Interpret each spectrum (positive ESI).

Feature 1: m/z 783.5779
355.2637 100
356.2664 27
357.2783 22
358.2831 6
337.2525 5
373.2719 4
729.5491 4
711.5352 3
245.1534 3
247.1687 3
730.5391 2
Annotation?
[M+H]+ of C48H78O8; a weak lead is CC(CCC(=O)O)C1CCC2C3C(O)CC4CC(OC(=O)CCC(C)C5CCC6C7C(O)CC8CC(O)CCC8(C)C7CC(O)C56C)CCC4(C)C3CCC12C or something close to it. (p = 0.51). RT 6.8 min.
Ranked candidates for C48H78O8 [M+H]+: CC(CCC(=O)O)C1CCC2C3C(O)CC4CC(OC(=O)CCC(C)C5CCC6C7C(O)CC8CC(O)CCC8(C)C7CC(O)C56C)CCC4(C)C3CCC12C, p=0.37; CC(CCC(=O)OC1CCC2(C)C(C1)CC(O)C1C2CC(O)C2(C)C(C(C)CCC(=O)O)CCC12)C1CCC2C3CCC4CC(O)CCC4(C)C3CC(O)C12C, p=0.12; CC(CCC(=O)OC1CCC2(C)C(C1)CC(O)C1C2CC(O)C2(C)C(C(C)CCC(=O)O)CCC12)C1CCC2C3C(O)CC4CC(O)CCC4(C)C3CCC12C, p=0.07; none of these, p=0.44
Peak formulas, by exact mass: m/z 337.2525 C24H33O+; m/z 355.2637 C24H35O2+; m/z 357.2783 C24H37O2+

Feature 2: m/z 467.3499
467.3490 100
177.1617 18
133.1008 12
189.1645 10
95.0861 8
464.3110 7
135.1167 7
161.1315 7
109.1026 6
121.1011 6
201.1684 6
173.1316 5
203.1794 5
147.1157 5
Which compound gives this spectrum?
Best ion formula, uncertain: C29H48NaO3+. (p = 0.80). RT 5.6 min.
Peak formulas, by exact mass: m/z 95.0861 C7H11+; m/z 121.1011 C9H13+; m/z 133.1008 C10H13+; m/z 135.1167 C10H15+; m/z 161.1315 C12H17+; m/z 173.1316 C13H17+; m/z 189.1645 C14H21+; m/z 203.1794 C15H23+; m/z 467.3490 C29H48NaO3+ (precursor)

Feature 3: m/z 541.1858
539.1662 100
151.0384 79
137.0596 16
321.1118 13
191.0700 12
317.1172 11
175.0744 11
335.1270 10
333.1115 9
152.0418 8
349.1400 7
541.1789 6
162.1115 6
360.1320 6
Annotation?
Small ions: 151.0384 C8H7O3+, 137.0596 C8H9O2+. No confident formula. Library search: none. RT 3.5 min.

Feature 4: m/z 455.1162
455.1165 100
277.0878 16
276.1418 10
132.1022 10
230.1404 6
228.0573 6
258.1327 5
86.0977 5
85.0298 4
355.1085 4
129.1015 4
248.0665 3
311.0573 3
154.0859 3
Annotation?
Small ions: 154.0859 C8H12NO2+, 132.1022 C6H14NO2+. No confident formula. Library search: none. RT 0.2 min.

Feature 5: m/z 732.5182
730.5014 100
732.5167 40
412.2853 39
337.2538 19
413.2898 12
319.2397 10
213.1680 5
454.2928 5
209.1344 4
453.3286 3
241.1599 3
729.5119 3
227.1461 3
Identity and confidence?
Best ion formula, uncertain: C44H71NNaO6+. Another ion of the same compound would help confirm this. RT 8.2 min.

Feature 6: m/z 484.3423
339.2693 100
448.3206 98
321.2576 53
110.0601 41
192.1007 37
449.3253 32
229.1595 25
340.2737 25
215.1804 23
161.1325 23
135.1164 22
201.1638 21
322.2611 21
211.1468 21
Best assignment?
C30H46NO4+; most likely C30H45NO4 as [M+H]+. No structure assigned. Likely class: Steroids and steroid derivatives. (p = 0.98). RT 5.0 min.
Ranked candidates for C30H45NO4 [M+H]+: CC(CCC(=O)Nc1ccccc1O)C1CCC2C3CCC4CC(O)CCC4(C)C3CC(O)C12C (in silico), p=0.13; none of these, p=0.87
Peak formulas, by exact mass: m/z 110.0601 C6H8NO+; m/z 135.1164 C10H15+; m/z 161.1325 C12H17+; m/z 201.1638 C15H21+; m/z 321.2576 C24H33+; m/z 448.3206 C30H42NO2+ (loss of 2 H2O)

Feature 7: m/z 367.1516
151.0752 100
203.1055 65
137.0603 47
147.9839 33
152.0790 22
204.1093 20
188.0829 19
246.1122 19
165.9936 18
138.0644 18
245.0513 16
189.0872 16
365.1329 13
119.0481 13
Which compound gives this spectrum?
C20H24NaO5+; most likely C20H24O5 as [M+Na]+. No structure assigned. RT 3.1 min.

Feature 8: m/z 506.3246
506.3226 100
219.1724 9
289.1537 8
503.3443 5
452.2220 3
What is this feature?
Ion formula C30H45NNaO4+; adduct and structure open. Another ion of the same compound would help confirm this. RT 5.0 min.

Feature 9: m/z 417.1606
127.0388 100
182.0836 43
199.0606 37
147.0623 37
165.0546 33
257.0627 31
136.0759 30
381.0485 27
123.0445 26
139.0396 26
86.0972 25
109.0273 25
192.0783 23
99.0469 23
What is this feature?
Small ions: 136.0759 C8H10NO+, 127.0388 C6H7O3+. Possible markers: 136.0759 (tyrosine immonium). No confident formula. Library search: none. RT 0.3 min.
